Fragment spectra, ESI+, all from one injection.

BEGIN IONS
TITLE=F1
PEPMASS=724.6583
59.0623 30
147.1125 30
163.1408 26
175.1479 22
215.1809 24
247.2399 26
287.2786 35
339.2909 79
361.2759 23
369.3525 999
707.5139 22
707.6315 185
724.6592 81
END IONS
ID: Precursor loses NH3 to 707.6315. Ion formula probably C48H86NO3+. Retention 10.3 min.

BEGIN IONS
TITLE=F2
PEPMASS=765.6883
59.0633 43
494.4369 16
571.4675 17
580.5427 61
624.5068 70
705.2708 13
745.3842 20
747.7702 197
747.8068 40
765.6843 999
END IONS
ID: Ion formula probably C50H89N2O3+. This ion alone may not settle the call. Retention 10.3 min.

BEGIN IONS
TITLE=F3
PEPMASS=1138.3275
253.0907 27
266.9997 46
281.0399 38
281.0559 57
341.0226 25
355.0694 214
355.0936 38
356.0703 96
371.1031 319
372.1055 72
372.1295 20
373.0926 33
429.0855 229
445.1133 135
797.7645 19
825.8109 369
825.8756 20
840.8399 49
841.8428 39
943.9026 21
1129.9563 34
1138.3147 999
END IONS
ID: Likely siloxane background ion. This scan alone may not settle the call. Retention 10.7 min.

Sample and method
Sample origin: Mus musculus
This injection: material: Retina; method: positive ion mode; health: control; genotype: db/m control
Study: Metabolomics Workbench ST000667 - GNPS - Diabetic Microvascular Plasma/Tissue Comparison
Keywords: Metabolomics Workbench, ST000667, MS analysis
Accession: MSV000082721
